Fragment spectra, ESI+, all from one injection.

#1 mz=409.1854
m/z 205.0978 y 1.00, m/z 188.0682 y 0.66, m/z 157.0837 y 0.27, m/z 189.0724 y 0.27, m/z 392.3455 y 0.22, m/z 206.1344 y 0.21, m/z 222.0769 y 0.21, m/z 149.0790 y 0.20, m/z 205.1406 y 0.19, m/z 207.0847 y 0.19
Best ion formula, uncertain: C22H25N4O4+. This scan alone may not settle the call. Confidence 0.88. tR 1.3 min.
Peaks: 188.0682 C6H10N3O4+ | 205.0978 C11H13N2O2+ | 222.0769 C11H12NO4+ loss of C11H13N3

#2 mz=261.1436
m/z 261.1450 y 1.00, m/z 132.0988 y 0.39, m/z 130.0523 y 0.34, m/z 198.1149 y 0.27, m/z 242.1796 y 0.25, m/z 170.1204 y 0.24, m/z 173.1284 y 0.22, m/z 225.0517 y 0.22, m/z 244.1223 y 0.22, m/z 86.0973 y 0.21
Ion formula C11H21N2O5+; adduct and structure open. tR 1.3 min.

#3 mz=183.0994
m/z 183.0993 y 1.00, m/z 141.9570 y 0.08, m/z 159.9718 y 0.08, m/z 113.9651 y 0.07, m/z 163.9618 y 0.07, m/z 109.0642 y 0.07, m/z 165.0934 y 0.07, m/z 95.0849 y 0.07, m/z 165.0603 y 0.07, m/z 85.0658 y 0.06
Best ion formula, uncertain: C10H15O3+. This scan alone may not settle the call. tR 1.3 min.

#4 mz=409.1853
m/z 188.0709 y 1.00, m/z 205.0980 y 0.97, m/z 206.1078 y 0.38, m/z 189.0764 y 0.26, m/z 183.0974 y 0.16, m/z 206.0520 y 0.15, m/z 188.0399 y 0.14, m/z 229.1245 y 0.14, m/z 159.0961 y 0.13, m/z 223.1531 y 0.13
Best ion formula, uncertain: C22H25N4O4+. Confidence 0.66. tR 1.3 min.
Peaks: 188.0709 C11H10NO2+ | 205.0980 C11H13N2O2+ | 229.1245 C15H17O2+ loss of C7H8N4O2

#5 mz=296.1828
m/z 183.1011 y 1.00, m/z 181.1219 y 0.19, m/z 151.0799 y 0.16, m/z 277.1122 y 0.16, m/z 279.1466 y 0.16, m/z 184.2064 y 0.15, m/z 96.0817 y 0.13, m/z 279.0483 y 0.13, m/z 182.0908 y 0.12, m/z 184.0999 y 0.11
Low-mass fragments fit 96.0817 C6H10N+. Candidate ion formulas, none certain: C16H26NO4+, score 0.12. tR 1.3 min.

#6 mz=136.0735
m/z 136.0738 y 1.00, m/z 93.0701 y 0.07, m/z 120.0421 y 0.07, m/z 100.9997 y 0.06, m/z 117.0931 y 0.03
Best ion formula, uncertain: C6H11NNaO+. This scan alone may not settle the call. tR 1.3 min.

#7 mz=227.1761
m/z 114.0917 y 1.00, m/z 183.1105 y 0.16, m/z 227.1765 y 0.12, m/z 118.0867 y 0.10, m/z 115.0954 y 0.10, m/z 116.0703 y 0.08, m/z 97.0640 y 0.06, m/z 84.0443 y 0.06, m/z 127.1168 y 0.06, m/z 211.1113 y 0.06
Best ion formula, uncertain: C12H23N2O2+. This scan alone may not settle the call. Confidence 0.82. tR 1.3 min.
Peaks: 84.0443 C4H6NO+ loss of C8H17NO | 97.0640 C6H9O+ loss of C6H14N2O | 114.0917 C6H12NO+ loss of C6H11NO | 116.0703 C5H10NO2+ loss of C7H13N | 118.0867 C5H12NO2+ loss of C7H11N | 227.1765 precursor

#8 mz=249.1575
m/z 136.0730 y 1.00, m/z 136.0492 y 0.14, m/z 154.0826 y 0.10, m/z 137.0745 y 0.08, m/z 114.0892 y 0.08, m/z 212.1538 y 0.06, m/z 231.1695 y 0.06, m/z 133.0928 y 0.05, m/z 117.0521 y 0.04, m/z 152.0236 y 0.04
Ion formula C12H22N2NaO2+; adduct and structure open. This scan alone may not settle the call. Confidence 0.98. tR 1.4 min.
Peaks: 136.0730 C6H11NNaO+ loss of C6H11NO | 154.0826 C6H13NNaO2+ loss of C6H9N

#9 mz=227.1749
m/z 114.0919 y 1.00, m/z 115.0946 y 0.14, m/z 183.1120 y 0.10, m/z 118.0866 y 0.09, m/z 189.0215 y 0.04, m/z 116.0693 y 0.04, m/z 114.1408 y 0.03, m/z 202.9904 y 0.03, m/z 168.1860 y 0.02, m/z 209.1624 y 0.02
Ion formula C12H23N2O2+; adduct and structure open. This scan alone may not settle the call. Confidence 0.97. tR 1.4 min.
Peaks: 114.0919 C6H12NO+ loss of C6H11NO | 118.0866 C5H12NO2+ loss of C7H11N | 183.1120 C9H15N2O2+ loss of C3H8

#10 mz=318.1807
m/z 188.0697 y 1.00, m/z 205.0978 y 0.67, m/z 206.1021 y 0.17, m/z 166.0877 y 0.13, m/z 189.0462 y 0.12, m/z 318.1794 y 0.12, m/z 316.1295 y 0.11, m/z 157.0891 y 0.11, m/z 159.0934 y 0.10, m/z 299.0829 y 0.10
Ion C17H24N3O3+, likely [M+H]+ of C17H23N3O3; structure open. Class: Carboxylic acids and derivatives. Confidence 0.83. tR 1.4 min.
Peaks: 159.0934 C10H11N2+ loss of C7H13NO3 | 166.0877 C9H12NO2+ loss of C8H12N2O | 188.0697 C11H10NO2+ loss of C6H14N2O | 205.0978 C11H13N2O2+ loss of C6H11NO | 318.1794 precursor
Candidates for C17H23N3O3 [M+H]+, with the chance of each: H-ile-trp-oh, CCC(C)C(N)C(=O)NC(Cc1c[nH]c2ccccc12)C(=O)O (0.21) | 2-(6-aminohexanoylamino)-3-(1H-indol-3-yl)propanoic acid, NCCCCCC(=O)NC(Cc1c[nH]c2ccccc12)C(=O)O (in silico) (0.10) | Leu-Trp, CC(C)CC(N)C(=O)NC(Cc1c[nH]c2ccccc12)C(=O)O (0.04) | not listed (0.65)

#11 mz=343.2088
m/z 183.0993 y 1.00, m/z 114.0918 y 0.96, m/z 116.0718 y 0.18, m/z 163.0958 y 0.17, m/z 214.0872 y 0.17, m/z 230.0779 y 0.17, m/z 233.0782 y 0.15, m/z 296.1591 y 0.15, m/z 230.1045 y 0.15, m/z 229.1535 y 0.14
Ion formula C16H32NaO6+; adduct and structure open. This scan alone may not settle the call. Some main peaks are unassigned, so the spectrum may be mixed. tR 1.4 min.

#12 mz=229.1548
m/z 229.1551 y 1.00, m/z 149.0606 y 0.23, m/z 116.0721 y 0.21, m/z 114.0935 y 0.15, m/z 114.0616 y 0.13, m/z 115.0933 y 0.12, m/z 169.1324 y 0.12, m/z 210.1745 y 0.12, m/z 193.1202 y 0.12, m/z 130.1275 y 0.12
Best ion formula, uncertain: C11H21N2O3+. This scan alone may not settle the call. tR 1.5 min.

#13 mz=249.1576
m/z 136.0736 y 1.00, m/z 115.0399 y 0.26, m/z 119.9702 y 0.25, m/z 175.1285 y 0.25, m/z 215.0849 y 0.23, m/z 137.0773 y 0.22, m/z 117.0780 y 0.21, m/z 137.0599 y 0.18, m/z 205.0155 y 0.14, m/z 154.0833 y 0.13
Ion formula C12H22N2NaO2+; adduct and structure open. This scan alone may not settle the call. Confidence 0.96. tR 1.5 min.
Peaks: 136.0736 C6H11NNaO+ loss of C6H11NO | 137.0599 C8H9O2+ loss of C4H13N2Na | 154.0833 C6H13NNaO2+ loss of C6H9N

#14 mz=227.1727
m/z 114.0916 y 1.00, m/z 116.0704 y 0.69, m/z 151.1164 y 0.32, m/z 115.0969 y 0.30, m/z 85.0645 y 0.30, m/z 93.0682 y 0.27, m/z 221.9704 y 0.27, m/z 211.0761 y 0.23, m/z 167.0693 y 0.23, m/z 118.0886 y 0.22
Best ion formula, uncertain: C12H23N2O2+. This scan alone may not settle the call. Some main peaks are unassigned, so the spectrum may be mixed. tR 1.6 min.

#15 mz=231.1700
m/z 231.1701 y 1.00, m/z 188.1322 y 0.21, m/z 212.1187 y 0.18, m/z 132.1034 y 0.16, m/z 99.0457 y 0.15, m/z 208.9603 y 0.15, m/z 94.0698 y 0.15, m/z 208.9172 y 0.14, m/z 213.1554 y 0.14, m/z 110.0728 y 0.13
Best ion formula, uncertain: C11H23N2O3+. This scan alone may not settle the call. tR 1.7 min.

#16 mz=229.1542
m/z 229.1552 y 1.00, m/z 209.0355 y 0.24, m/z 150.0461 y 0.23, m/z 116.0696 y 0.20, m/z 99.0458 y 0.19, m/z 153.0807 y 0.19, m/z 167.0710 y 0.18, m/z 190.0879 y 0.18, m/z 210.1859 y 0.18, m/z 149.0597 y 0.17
Best ion formula, uncertain: C11H21N2O3+. This scan alone may not settle the call. Some main peaks are unassigned, so the spectrum may be mixed. tR 1.7 min.

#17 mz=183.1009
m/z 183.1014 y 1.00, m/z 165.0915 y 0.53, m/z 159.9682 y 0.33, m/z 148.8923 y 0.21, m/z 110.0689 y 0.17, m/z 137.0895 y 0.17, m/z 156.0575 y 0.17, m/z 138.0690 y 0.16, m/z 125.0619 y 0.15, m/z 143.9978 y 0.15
Ion formula C10H15O3+; adduct and structure open. This scan alone may not settle the call. Some main peaks are unassigned, so the spectrum may be mixed. tR 1.8 min.

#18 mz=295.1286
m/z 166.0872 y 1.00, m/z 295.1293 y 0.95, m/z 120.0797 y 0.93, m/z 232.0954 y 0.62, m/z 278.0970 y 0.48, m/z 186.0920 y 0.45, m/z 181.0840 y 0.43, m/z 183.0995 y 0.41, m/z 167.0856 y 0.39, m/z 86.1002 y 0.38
[M+H]+ of C14H18N2O5; best candidate, uncertain: Glutamylphenylalanine, NC(CCC(=O)NC(Cc1ccccc1)C(=O)O)C(=O)O. Class: Carboxylic acids and derivatives. Confidence 0.61. tR 1.9 min.
Peaks: 120.0797 C8H10N+ loss of C6H9NO5 | 166.0872 C9H12NO2+ loss of C5H7NO3 | 167.0856 C13H11+ loss of CH8N2O5 | 186.0920 C12H12NO+ loss of C2H7NO4 | 232.0954 C13H14NO3+ loss of CH5NO2 | 295.1293 precursor
Candidates for C14H18N2O5 [M+H]+, with the chance of each: Glutamylphenylalanine, NC(CCC(=O)NC(Cc1ccccc1)C(=O)O)C(=O)O (0.61) | not listed (0.39)

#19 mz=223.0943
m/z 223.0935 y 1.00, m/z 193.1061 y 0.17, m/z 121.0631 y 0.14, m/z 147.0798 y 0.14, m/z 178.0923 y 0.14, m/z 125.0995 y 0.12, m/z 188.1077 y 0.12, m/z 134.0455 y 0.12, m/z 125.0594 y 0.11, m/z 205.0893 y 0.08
Best ion formula, uncertain: C10H16NaO4+. This scan alone may not settle the call. tR 1.9 min.

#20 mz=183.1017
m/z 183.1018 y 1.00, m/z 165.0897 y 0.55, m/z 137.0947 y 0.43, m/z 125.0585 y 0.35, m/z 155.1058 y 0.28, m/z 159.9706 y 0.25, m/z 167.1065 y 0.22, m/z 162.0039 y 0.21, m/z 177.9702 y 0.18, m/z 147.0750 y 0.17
Ion C10H15O3+, likely [M+H]+ of C10H14O3; structure open. Confidence 0.89. tR 1.9 min.
Peaks: 125.0585 C7H9O2+ loss of C3H6O | 137.0947 C9H13O+ loss of CH2O2 | 155.1058 C9H15O2+ loss of CO | 165.0897 C10H13O2+ loss of H2O | 183.1018 precursor
Candidates for C10H14O3 [M+H]+, with the chance of each: 3-butyl-4-ethylfuran-2,5-dione, CCCCC1=C(CC)C(=O)OC1=O (0.05) | UNII-14V1A0283O, CC(=O)CCC1=CC(=O)OC1(C)C (0.05) | 3-[(E)-hex-2-enyl]oxolane-2,5-dione, CCCC=CCC1CC(=O)OC1=O (0.04) | not listed (0.86)

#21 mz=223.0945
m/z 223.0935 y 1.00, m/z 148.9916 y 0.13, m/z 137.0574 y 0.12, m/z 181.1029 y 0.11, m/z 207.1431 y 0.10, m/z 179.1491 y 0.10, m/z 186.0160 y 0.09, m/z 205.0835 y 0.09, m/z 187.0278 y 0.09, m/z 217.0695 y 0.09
Best ion formula, uncertain: C10H16NaO4+. This scan alone may not settle the call. tR 1.9 min.

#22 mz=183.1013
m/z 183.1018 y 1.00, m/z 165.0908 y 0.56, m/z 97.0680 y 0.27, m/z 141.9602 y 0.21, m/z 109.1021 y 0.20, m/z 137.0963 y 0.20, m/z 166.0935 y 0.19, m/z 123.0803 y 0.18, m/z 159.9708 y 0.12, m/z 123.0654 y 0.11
Ion C10H15O3+, likely [M+H]+ of C10H14O3; structure open. tR 1.9 min.

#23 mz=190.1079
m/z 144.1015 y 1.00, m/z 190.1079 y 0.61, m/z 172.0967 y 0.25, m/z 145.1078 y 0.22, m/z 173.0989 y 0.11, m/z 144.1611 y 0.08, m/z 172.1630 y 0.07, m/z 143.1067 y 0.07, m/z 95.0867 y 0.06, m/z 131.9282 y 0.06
Ion formula C8H16NO4+; adduct and structure open. Class: Carboxylic acids and derivatives. This scan alone may not settle the call. Confidence 0.98. tR 2.0 min.
Peaks: 95.0867 C7H11+ loss of CH5NO4 | 144.1015 C7H14NO2+ loss of CH2O2 | 172.0967 C8H14NO3+ loss of H2O | 190.1079 precursor

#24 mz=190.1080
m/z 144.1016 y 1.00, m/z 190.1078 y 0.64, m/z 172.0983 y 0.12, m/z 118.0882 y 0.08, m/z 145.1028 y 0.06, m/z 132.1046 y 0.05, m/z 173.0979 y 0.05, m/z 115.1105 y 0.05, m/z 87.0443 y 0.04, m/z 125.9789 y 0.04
Ion formula C8H16NO4+; adduct and structure open. Class: Carboxylic acids and derivatives. This scan alone may not settle the call. Confidence 0.98. tR 2.0 min.
Peaks: 87.0443 C4H7O2+ loss of C4H9NO2 | 115.1105 C7H15O+ loss of CHNO3 | 118.0882 C5H12NO2+ loss of C3H4O2 | 144.1016 C7H14NO2+ loss of CH2O2 | 172.0983 C8H14NO3+ loss of H2O | 190.1078 precursor

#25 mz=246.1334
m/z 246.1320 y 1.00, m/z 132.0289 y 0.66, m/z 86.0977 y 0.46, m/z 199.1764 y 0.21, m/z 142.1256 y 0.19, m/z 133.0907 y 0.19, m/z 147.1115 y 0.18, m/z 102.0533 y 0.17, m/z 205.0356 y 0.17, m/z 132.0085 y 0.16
Best ion formula, uncertain: C11H20NO5+. This scan alone may not settle the call. tR 2.0 min.

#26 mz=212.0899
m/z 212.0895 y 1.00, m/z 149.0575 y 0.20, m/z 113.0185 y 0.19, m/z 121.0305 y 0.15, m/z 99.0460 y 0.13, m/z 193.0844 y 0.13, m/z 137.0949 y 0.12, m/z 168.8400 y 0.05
Best ion formula, uncertain: C8H15NNaO4+. Another ion of the same compound would help confirm this. tR 2.0 min.

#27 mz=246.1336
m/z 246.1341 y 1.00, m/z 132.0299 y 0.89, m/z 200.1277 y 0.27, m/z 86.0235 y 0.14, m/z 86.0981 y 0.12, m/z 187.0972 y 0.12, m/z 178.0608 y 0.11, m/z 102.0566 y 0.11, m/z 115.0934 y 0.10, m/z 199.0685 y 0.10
Ion C11H20NO5+, likely [M+H]+ of C11H19NO5; structure open. This scan alone may not settle the call. Confidence 0.72. tR 2.1 min.
Peaks: 86.0235 C3H4NO2+ loss of C8H16O3 | 86.0981 C5H12N+ loss of C6H8O5 | 102.0566 C4H8NO2+ loss of C7H12O3 | 132.0299 C4H6NO4+ loss of C7H14O | 187.0972 C9H15O4+ loss of C2H5NO | 200.1277 C10H18NO3+ loss of CH2O2 | 246.1341 precursor

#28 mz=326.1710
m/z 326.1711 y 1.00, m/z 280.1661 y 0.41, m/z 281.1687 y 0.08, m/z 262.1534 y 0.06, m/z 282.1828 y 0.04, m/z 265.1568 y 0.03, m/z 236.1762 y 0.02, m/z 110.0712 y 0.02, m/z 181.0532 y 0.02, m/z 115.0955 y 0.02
Ion C15H24N3O5+, likely [M+H]+ of C15H23N3O5; structure open. Class: Carboxylic acids and derivatives. Confidence 0.77. tR 2.1 min.
Peaks: 110.0712 C5H8N3+ | 236.1762 C13H22N3O+ loss of C2H2O4 | 262.1534 C14H20N3O2+ loss of CH2O2 + H2O | 265.1568 C14H21N2O3+ loss of CH3NO2 | 280.1661 C14H22N3O3+ loss of CH2O2 | 282.1828 C14H24N3O3+ loss of CO2 | 326.1711 precursor
Candidates for C15H23N3O5 [M+H]+, with the chance of each: O=C(O)CCCCCCCC(=O)NC(Cc1cnc[nH]1)C(=O)O (in silico) (0.20) | not listed (0.80)

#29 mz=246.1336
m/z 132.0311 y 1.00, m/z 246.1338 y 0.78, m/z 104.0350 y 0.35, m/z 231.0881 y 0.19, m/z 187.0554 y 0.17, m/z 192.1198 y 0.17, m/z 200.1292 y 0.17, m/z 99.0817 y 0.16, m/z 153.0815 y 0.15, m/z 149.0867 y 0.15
Best ion formula, uncertain: C11H20NO5+. This scan alone may not settle the call. Some main peaks are unassigned, so the spectrum may be mixed. tR 2.1 min.

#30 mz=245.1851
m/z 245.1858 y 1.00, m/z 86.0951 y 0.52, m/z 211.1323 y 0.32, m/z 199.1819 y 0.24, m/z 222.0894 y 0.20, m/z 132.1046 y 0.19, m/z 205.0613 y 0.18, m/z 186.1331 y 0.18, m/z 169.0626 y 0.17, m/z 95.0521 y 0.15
Best ion formula, uncertain: C12H25N2O3+. Some main peaks are unassigned, so the spectrum may be mixed. tR 2.2 min.

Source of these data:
Species: Homo sapiens
Instrument: maXis
Time: Week 10
Material: skin swab, chest
Method: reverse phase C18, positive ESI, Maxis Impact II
Clinical group: healthy
Study: Lululemon clothes study
MassIVE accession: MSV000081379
